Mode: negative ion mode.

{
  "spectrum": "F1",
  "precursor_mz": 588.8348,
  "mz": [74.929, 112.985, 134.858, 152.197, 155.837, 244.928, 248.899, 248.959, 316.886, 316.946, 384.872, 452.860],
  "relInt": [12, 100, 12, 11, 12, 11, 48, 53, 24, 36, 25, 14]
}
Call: Likely inorganic or metal-containing ion. The spectrum may be mixed. Eluted at 1.4 min. Collision energy 35.

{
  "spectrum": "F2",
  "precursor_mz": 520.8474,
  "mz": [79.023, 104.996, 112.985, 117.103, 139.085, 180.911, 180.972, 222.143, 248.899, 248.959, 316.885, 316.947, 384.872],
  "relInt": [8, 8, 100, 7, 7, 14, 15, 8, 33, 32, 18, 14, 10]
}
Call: Likely inorganic or metal-containing ion. The spectrum may be mixed. Eluted at 1.4 min. Collision energy 35.

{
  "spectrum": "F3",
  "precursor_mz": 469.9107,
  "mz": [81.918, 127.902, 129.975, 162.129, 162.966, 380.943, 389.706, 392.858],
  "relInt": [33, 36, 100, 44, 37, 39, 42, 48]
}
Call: Likely inorganic or metal-containing ion. Eluted at 1.4 min. Collision energy 35.

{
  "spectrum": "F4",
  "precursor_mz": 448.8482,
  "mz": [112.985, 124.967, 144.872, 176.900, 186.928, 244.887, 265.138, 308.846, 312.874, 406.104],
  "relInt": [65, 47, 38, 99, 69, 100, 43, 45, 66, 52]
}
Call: Likely inorganic or metal-containing ion. The spectrum may be mixed. Eluted at 1.4 min. Collision energy 35.

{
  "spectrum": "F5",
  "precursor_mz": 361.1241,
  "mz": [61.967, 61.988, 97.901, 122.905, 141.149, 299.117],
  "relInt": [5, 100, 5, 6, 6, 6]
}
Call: Ranked ion formulas (unconfirmed): C18H21N2O4S- (57% of fragment height). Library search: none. Eluted at 1.4 min. Collision energy 35.

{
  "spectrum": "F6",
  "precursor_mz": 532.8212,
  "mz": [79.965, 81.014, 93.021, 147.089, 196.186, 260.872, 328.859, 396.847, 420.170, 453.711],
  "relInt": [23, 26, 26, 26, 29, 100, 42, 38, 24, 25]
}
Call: Likely inorganic or metal-containing ion. This scan alone may not settle the call. Eluted at 1.4 min. Collision energy 35.

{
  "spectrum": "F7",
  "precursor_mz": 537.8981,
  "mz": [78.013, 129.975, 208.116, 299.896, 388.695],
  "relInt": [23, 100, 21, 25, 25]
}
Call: Likely inorganic or metal-containing ion. Eluted at 1.4 min. Collision energy 35.

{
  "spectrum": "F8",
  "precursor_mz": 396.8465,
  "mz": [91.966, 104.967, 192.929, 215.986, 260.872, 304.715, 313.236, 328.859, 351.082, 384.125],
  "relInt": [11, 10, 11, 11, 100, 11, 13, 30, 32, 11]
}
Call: Likely inorganic or metal-containing ion. The spectrum may be mixed. Eluted at 1.4 min. Collision energy 35.

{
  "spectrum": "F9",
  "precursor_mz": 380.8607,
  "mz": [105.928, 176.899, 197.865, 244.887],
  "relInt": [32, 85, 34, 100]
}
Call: Likely inorganic or metal-containing ion. The spectrum may be mixed. Eluted at 1.4 min. Collision energy 35.

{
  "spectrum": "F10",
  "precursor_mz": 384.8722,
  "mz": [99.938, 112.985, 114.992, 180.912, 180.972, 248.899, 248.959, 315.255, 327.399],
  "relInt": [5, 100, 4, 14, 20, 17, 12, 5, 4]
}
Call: Likely inorganic or metal-containing ion. The spectrum may be mixed. Eluted at 1.4 min. Collision energy 35.

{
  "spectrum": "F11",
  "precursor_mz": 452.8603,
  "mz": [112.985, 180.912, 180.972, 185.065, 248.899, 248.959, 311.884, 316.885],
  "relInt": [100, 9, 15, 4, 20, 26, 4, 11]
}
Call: Likely inorganic or metal-containing ion. The spectrum may be mixed. Eluted at 1.4 min. Collision energy 35.

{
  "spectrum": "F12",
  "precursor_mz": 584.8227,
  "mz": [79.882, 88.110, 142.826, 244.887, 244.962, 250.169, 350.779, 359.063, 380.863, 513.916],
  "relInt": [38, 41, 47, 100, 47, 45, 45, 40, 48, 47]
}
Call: Likely inorganic or metal-containing ion. Eluted at 1.4 min. Collision energy 35.

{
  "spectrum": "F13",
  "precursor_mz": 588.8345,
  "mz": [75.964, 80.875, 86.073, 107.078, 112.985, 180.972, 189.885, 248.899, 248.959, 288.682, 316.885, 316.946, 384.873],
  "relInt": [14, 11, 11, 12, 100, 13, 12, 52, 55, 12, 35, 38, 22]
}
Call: Likely inorganic or metal-containing ion. The spectrum may be mixed. Eluted at 1.4 min. Collision energy 35.

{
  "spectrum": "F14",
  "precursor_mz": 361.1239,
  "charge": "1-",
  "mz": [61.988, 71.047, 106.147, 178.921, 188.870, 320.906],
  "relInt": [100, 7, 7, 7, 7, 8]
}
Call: Ranked ion formulas (unconfirmed): C14H21N2O9- (43% of fragment height). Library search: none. Eluted at 1.4 min. Collision energy 35.

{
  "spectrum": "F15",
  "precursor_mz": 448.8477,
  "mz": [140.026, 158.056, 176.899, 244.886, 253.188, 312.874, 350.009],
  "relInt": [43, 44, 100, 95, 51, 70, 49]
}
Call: Likely inorganic or metal-containing ion. This scan alone may not settle the call. The spectrum may be mixed. Eluted at 1.4 min. Collision energy 35.

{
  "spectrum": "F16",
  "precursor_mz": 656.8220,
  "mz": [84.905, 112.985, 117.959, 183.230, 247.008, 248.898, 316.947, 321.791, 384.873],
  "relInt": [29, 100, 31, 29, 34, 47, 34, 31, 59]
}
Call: Likely inorganic or metal-containing ion. The spectrum may be mixed. Eluted at 1.4 min. Collision energy 35.

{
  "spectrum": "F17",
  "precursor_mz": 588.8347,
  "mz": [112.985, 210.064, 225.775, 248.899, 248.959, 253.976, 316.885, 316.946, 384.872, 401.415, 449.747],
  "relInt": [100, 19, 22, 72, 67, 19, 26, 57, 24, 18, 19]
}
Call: Likely inorganic or metal-containing ion. The spectrum may be mixed. Eluted at 1.5 min. Collision energy 35.

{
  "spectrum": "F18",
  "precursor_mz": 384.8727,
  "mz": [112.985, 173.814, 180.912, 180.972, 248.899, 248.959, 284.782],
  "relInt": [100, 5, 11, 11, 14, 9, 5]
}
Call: Likely inorganic or metal-containing ion. The spectrum may be mixed. Eluted at 1.5 min. Collision energy 35.

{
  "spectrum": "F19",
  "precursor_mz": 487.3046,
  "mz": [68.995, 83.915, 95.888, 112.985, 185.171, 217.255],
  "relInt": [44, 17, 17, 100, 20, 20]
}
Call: Best ion formula, uncertain: C27H44NaO6-. This ion alone may not settle the call. Eluted at 1.6 min. Collision energy 35.
Peak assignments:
  68.995 CH2NaO2-
  112.985 C2H2NaO4-

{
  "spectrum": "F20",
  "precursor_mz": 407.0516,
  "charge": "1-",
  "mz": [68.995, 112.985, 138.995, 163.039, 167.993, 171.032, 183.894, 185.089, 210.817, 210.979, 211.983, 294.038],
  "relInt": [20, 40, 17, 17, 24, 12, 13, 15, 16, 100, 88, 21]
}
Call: Likely Chloroatranorin, COC(=O)c1c(C)cc(OC(=O)c2c(C)c(Cl)c(O)c(C=O)c2O)c(C)c1O (C19H17ClO8, [M-H]-). Some main peaks are unassigned, so the spectrum may be mixed. Eluted at 1.6 min. Collision energy 35.

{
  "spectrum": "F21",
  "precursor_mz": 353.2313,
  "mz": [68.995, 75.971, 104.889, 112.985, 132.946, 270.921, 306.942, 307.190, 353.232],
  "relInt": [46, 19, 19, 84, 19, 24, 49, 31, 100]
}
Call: Ion formula C20H33O5-; adduct and structure open. This scan alone may not settle the call. Some main peaks are unassigned, so the spectrum may be mixed. Eluted at 1.7 min. Collision energy 35.

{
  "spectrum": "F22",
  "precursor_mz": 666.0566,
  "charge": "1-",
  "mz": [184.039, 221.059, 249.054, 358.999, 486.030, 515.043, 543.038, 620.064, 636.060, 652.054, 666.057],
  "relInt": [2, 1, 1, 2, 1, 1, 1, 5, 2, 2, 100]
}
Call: No formula scored well. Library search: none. Eluted at 1.7 min. Collision energy 35.

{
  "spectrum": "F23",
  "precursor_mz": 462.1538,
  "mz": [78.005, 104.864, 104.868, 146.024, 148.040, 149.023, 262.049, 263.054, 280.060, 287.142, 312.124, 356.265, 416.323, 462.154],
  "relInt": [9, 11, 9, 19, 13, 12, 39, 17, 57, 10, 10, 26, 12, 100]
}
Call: Best ion formula, uncertain: C26H24NO7-. Eluted at 1.7 min. Collision energy 35.
Peak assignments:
  148.040 C8H6NO2-
  149.023 C8H5O3-
  280.060 C16H10NO4- loss of C10H14O3
  287.142 C21H19O- loss of C5H5NO6
  312.124 C18H18NO4- loss of C8H6O3
  462.154 C26H24NO7- (precursor)

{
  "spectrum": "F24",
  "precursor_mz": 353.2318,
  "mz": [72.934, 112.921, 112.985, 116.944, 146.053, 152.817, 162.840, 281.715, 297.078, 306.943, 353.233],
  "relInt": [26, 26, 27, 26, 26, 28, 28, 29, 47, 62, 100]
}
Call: Ion formula C20H33O5-; adduct and structure open. This scan alone may not settle the call. Some main peaks are unassigned, so the spectrum may be mixed. The spectrum may be mixed. Eluted at 1.7 min. Collision energy 35.

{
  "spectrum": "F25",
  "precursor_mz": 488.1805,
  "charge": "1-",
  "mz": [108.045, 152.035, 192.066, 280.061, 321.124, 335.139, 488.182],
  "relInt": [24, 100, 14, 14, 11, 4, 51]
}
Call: C27H26N3O6-; most likely C27H27N3O6 as [M-H]-. No structure assigned. Eluted at 1.7 min. Collision energy 35.
Peak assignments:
  108.045 C6H6NO-
  152.035 C7H6NO3-
  192.066 C10H10NO3-
  280.061 C16H10NO4-
  321.124 C19H17N2O3- loss of C8H9NO3
  335.139 C20H19N2O3- loss of C7H7NO3
  488.182 C27H26N3O6- (precursor)

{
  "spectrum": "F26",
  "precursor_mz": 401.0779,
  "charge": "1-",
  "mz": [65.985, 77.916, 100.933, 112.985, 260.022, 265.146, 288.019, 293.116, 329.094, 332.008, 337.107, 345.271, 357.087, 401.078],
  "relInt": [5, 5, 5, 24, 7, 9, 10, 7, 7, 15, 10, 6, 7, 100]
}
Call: C21H18ClO6-; most likely C21H19ClO6 as [M-H]-. No structure assigned. This scan alone may not settle the call. Eluted at 1.7 min. Collision energy 35.
Peak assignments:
  293.116 C19H17O3- loss of C2HClO3
  329.094 C19H18ClO3- loss of C2O3
  337.107 C20H17O5- loss of CHClO
  357.087 C20H18ClO4- loss of CO2
  401.078 C21H18ClO6- (precursor)

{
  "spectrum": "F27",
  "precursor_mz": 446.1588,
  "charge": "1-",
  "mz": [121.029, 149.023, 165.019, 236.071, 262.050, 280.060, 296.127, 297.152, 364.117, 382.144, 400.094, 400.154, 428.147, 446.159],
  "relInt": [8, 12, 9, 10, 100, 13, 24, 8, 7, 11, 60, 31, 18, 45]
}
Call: Best ion formula, uncertain: C26H24NO6-. Eluted at 1.8 min. Collision energy 35.
Peak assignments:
  121.029 C7H5O2-
  149.023 C8H5O3-
  165.019 C8H5O4-
  236.071 C15H10NO2-
  280.060 C16H10NO4- loss of C10H14O2
  296.127 C18H18NO3- loss of C8H6O3
  364.117 C21H18NO5- loss of C5H6O
  382.144 C25H20NO3- loss of CH2O2 + H2O
  400.154 C25H22NO4- loss of CH2O2
  428.147 C26H22NO5- loss of H2O
  446.159 C26H24NO6- (precursor)

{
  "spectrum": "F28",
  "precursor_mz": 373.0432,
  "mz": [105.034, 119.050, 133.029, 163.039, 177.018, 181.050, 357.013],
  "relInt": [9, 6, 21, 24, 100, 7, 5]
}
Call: Ranked ion formulas (unconfirmed): C11H17O12S- (88% of fragment height). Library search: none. The spectrum may be mixed. Eluted at 1.8 min. Collision energy 35.

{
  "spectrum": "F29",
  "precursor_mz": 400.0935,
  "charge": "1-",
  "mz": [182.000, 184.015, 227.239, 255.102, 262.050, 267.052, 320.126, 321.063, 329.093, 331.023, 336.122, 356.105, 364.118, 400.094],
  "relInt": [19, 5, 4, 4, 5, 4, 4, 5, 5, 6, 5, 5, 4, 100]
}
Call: C21H19ClNO5-; most likely C21H20ClNO5 as [M-H]-. No structure assigned. This scan alone may not settle the call. Eluted at 1.8 min. Collision energy 35.
Peak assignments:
  182.000 C8H5ClNO2-
  184.015 C8H7ClNO2-
  255.102 C16H15O3- loss of C5H4ClNO2
  320.126 C20H18NO3- loss of CHClO2
  329.093 C19H18ClO3- loss of C2HNO2
  336.122 C20H18NO4- loss of CHClO
  356.105 C20H19ClNO3- loss of CO2
  364.118 C21H18NO5- loss of HCl
  400.094 C21H19ClNO5- (precursor)

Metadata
Source: Homo sapiens
Instrument: Obitrap ID-X Tribrid
Decomposition stage: Skeletonised
Clinical group: deceased body donor
Time: 219 days post-mortem
Material: tibial bone
Method: HILIC, negative ESI, metabolomics
Study: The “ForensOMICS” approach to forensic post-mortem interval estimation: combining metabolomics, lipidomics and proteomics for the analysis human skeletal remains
